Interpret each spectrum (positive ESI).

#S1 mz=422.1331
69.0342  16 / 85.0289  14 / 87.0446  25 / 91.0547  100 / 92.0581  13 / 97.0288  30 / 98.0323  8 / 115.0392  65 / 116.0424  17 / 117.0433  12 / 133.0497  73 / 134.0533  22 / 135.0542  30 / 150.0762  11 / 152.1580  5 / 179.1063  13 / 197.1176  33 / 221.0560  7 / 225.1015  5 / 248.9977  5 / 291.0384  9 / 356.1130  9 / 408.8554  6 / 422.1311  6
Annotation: Small ions: 150.0762 C5H12NO4+, 133.0497 C5H9O4+, 115.0392 C5H7O3+, 97.0288 C5H5O2+, 91.0547 C7H7+, 87.0446 C4H7O2+, 85.0289 C4H5O2+, 69.0342 C4H5O+. Commonly read as 91.0547 (benzyl or tropylium), though other structures fit. Formula: undetermined. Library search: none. Retention time: 3.8 min.

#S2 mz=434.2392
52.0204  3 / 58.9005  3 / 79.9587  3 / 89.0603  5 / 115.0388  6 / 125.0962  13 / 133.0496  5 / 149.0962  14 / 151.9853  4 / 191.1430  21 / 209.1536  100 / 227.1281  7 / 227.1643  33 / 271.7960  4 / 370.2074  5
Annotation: Ion formula probably C20H36NO9+. Another ion of the same compound would help confirm this. Retention time: 3.9 min.

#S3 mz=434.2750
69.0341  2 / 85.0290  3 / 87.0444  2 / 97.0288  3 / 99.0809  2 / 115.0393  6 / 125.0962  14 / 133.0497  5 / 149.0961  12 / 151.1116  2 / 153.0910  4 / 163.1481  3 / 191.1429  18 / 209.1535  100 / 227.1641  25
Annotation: Likely formula C21H36O8 ([M+NH4]+, ion C21H40NO8+). Retention time: 3.9 min.

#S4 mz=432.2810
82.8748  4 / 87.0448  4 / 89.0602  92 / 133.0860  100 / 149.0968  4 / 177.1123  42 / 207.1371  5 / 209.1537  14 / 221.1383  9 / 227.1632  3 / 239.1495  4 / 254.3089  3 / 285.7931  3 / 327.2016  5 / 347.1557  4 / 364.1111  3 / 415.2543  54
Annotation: Precursor loses NH3 to 415.2543. Likely Nonaethylene glycol, OCCOCCOCCOCCOCCOCCOCCOCCOCCO (C18H38O10, [M+NH4]+). Retention time: 3.9 min.
Candidates for C18H38O10 [M+NH4]+, with the chance of each: Nonaethylene glycol, OCCOCCOCCOCCOCCOCCOCCOCCOCCO: 87%; something else: 13%

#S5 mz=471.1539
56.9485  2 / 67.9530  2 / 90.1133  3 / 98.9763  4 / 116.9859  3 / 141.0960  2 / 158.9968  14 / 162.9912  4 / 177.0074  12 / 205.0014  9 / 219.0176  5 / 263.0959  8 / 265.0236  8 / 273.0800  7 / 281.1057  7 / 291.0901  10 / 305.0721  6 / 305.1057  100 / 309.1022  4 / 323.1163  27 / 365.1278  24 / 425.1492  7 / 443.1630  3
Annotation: Likely iron adduct ion: FeC18H31N4O7+. Retention time: 3.9 min.

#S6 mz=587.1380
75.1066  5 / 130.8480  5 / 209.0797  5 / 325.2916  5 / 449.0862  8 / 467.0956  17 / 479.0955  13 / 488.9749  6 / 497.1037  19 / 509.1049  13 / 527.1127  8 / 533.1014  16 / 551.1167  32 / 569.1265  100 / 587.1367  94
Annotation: Precursor loses 2 H2O to 551.1167. Tentatively Schaftoside, O=c1cc(-c2ccc(O)cc2)oc2c(C3OCC(O)C(O)C3O)c(O)c(C3OC(CO)C(O)C(O)C3O)c(O)c12 (C26H28O14, [M+Na]+). Retention time: 4.0 min.
Candidates for C26H28O14 [M+Na]+, with the chance of each: Schaftoside, O=c1cc(-c2ccc(O)cc2)oc2c(C3OCC(O)C(O)C3O)c(O)c(C3OC(CO)C(O)C(O)C3O)c(O)c12: 61%; Isoschaftoside, O=c1cc(-c2ccc(O)cc2)oc2c(C3OC(CO)C(O)C(O)C3O)c(O)c(C3OCC(O)C(O)C3O)c(O)c12: 11%; COc1ccc(-c2cc(=O)c3c(O)c(C4OCC(O)C(O)C4O)c(O)c(C4OCC(O)C(O)C4O)c3o2)cc1O: 3%; something else: 25%

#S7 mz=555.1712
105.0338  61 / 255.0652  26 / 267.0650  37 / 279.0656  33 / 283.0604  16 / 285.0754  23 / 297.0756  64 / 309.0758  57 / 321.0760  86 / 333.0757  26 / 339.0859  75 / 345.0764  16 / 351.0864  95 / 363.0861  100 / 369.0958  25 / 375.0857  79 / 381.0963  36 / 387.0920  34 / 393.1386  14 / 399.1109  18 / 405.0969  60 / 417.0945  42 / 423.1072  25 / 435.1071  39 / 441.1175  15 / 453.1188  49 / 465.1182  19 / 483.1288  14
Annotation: Likely formula C25H30O14 ([M+H]+, ion C25H31O14+). Retention time: 4.1 min.

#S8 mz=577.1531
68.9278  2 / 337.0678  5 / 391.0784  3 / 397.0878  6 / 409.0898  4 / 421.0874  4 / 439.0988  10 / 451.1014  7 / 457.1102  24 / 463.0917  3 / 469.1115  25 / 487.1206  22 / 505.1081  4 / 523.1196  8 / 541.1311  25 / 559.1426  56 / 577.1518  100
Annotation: Precursor loses H2O to 559.1426, 2 H2O to 541.1311. Tentatively O=C(c1ccccc1)c1c(O)c(C2OC(CO)C(O)C(O)C2O)c(O)c(C2OC(CO)C(O)C(O)C2O)c1O (C25H30O14, [M+Na]+). Class: Organooxygen compounds. Retention time: 4.1 min.
Candidates for C25H30O14 [M+Na]+, with the chance of each: O=C(c1ccccc1)c1c(O)c(C2OC(CO)C(O)C(O)C2O)c(O)c(C2OC(CO)C(O)C(O)C2O)c1O: 58%; something else: 42%

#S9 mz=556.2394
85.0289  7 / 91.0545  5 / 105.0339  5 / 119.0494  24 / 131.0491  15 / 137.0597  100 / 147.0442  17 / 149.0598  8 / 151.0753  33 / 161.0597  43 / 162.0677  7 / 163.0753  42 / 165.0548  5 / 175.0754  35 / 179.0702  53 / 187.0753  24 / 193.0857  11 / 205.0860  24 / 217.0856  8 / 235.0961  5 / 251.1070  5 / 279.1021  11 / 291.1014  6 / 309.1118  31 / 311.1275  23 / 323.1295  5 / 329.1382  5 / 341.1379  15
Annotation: [M+NH4]+ of C26H34O12; a weak lead is COc1cc(C(OC2OC(CO)C(O)C(O)C2O)C(CO)Oc2ccc(C=CCO)cc2OC)ccc1O or something close to it. Retention time: 4.1 min.
Candidates for C26H34O12 [M+NH4]+, with the chance of each: Citrusin A, COc1cc(C=CCO)ccc1OC(CO)C(O)c1ccc(OC2OC(CO)C(O)C(O)C2O)c(OC)c1: 30%; COc1ccc(C(OC2OC(CO)C(O)C(O)C2O)C(CO)Oc2ccc(C=CCO)cc2OC)cc1O: 13%; COc1cc(C(OC2OC(CO)C(O)C(O)C2O)C(CO)Oc2ccc(C=CCO)cc2OC)ccc1O: 11%; COc1cc(C(O)C(CO)Oc2ccc(C=CCOC3OC(CO)C(O)C(O)C3O)cc2OC)ccc1O: 7%; COc1cc(C(O)C(COC2OC(CO)C(O)C(O)C2O)Oc2ccc(C=CCO)cc2OC)ccc1O: 7%; something else: 32%

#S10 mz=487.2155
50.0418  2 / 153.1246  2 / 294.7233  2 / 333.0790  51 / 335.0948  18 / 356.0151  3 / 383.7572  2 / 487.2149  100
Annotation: Ion formula probably C21H36NaO11+. Class: Fatty Acyls. Retention time: 4.2 min.
Candidates for C21H36O11 [M+Na]+, with the chance of each: C=CC(C)(CCC=C(C)CO)OC1OC(COC2OCC(O)C(O)C2O)C(O)C(O)C1O: 20%; C=CC(C)(CCC=C(C)CO)OC1OC(COC2OCC(O)(CO)C2O)C(O)C(O)C1O: 11%; something else: 69%

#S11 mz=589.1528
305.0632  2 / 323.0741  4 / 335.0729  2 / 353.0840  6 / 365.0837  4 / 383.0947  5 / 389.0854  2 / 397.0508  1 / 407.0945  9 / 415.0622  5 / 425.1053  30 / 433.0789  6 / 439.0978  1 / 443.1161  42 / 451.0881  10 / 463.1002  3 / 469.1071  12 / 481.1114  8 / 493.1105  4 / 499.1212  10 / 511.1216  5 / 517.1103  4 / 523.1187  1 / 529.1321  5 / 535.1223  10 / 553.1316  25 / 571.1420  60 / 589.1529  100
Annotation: Precursor loses H2O to 571.1420, 2 H2O to 553.1316, 3 H2O to 535.1223. Likely formula C26H30O14 ([M+Na]+, ion C26H30NaO14+). Retention time: 4.2 min.
Candidates for C26H30O14 [M+Na]+, with the chance of each: O=C1CC(c2ccc(O)cc2)Oc2c1c(O)c(C1OCC(O)C(O)C1O)c(O)c2C1OC(CO)C(O)C(O)C1O: 7%; O=C1c2c(O)c(C3OC(CO)C(O)C(O)C3O)c(O)c(C3OCC(O)C(O)C3O)c2OC(c2ccccc2)C1O: 4%; O=C1CC(c2ccc(O)cc2)Oc2c1c(O)c(C1OC(CO)C(O)C(O)C1O)c(O)c2C1OCC(O)C(O)C1O: 4%; something else: 85%

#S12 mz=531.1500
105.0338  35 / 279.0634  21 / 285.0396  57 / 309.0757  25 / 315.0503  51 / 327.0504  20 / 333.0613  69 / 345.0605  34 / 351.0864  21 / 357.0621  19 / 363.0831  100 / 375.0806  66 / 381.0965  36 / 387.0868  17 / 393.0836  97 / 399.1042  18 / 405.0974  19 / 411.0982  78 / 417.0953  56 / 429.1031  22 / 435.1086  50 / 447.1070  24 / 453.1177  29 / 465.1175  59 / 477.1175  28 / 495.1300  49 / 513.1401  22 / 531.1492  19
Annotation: Precursor loses H2O to 513.1401, 2 H2O to 495.1300, 3 H2O to 477.1175, C6H12O6 to 351.0864. Ion formula probably C26H27O12+. Retention time: 4.2 min.

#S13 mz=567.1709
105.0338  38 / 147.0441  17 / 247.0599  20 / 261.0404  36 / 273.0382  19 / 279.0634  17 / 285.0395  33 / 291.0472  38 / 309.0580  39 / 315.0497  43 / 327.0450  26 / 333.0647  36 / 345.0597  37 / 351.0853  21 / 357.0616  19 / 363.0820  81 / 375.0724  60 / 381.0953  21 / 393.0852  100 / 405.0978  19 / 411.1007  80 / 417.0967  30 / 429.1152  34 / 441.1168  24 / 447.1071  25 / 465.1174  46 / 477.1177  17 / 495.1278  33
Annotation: Composition C26H31O14+; not identified further. A better scan would help confirm this. Retention time: 4.3 min.

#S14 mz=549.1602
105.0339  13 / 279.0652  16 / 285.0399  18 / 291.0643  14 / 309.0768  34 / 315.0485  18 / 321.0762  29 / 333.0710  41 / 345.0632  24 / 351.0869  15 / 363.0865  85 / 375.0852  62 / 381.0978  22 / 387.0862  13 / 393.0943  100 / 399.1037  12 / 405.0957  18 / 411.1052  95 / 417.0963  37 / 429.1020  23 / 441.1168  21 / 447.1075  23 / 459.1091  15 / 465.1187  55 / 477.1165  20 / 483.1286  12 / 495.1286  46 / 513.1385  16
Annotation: Precursor loses 2 H2O to 513.1385, 3 H2O to 495.1286. Composition C26H29O13+; not identified further. Retention time: 4.3 min.

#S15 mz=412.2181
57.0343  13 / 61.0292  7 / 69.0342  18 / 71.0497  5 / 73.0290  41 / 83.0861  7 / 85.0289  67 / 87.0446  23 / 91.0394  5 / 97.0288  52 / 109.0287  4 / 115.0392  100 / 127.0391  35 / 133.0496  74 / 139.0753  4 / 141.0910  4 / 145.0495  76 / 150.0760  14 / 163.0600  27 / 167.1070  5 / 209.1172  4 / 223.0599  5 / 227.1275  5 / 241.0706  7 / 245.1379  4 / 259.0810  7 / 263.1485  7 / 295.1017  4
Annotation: [M+NH4]+ of C17H30O10; a weak lead is CC(C)=CCCOC1OC(COC2OCC(O)(CO)C2O)C(O)C(O)C1O or something close to it. Retention time: 4.3 min.

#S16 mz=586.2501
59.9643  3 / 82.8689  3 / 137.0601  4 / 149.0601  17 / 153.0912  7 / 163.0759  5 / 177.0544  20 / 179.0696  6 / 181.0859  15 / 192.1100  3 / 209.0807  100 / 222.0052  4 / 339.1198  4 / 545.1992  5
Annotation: [M+NH4]+ of C27H36O13; a weak lead is Citrusin B, COc1cc(C(O)C(CO)Oc2c(OC)cc(C=CCO)cc2OC)ccc1OC1OC(CO)C(O)C(O)C1O or something close to it. Retention time: 4.3 min.
Candidates for C27H36O13 [M+NH4]+, with the chance of each: Citrusin B, COc1cc(C(O)C(CO)Oc2c(OC)cc(C=CCO)cc2OC)ccc1OC1OC(CO)C(O)C(O)C1O: 30%; Guaiacylglycerol beta-sinapyl ether 7-O-glucoside, COc1cc(C(OC2OC(CO)C(O)C(O)C2O)C(CO)Oc2c(OC)cc(C=CCO)cc2OC)ccc1O: 11%; COc1cc(C(O)C(CO)Oc2c(OC)cc(C=CCOC3OC(CO)C(O)C(O)C3O)cc2OC)ccc1O: 3%; something else: 56%

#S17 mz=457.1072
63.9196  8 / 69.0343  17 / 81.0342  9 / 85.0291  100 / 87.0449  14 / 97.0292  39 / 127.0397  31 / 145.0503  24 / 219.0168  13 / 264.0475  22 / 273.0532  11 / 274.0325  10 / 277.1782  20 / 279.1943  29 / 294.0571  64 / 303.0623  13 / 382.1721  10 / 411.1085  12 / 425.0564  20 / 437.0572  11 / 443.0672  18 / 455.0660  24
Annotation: Small ions: 127.0397 C6H7O3+, 97.0292 C5H5O2+, 85.0291 C4H5O2+, 81.0342 C5H5O+. Ranked ion formulas (unconfirmed): C16H22N2NaO12+ (score 0.40, explains 57%); C22H21N2O7S+ (score 0.34, explains 57%). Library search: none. Retention time: 4.4 min.

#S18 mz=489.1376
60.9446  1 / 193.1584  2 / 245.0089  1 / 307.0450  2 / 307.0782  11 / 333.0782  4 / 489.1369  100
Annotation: Ion formula probably C22H26NaO11+. Retention time: 4.4 min.

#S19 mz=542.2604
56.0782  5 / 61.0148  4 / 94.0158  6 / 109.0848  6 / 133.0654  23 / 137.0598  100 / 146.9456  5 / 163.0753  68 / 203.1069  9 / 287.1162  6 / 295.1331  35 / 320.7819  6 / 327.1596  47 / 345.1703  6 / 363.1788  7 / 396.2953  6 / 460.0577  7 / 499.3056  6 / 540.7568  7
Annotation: [M+NH4]+ of C26H36O11; a weak lead is Secoisolariciresinol monoglucoside, COc1cc(CC(CO)C(COC2OC(CO)C(O)C(O)C2O)Cc2ccc(O)c(OC)c2)ccc1O or something close to it. Class: Lignan glycosides. Retention time: 4.6 min.
Candidates for C26H36O11 [M+NH4]+, with the chance of each: Secoisolariciresinol monoglucoside, COc1cc(CC(CO)C(COC2OC(CO)C(O)C(O)C2O)Cc2ccc(O)c(OC)c2)ccc1O: 51%; COc1cc(CC(CO)C(CO)Cc2ccc(OC3OC(CO)C(O)C(O)C3O)c(OC)c2)ccc1O: 10%; something else: 39%

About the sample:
Organism or sample type: Holmskioldia sanguinea
Acquired on: Orbitrap Fusion
Sample: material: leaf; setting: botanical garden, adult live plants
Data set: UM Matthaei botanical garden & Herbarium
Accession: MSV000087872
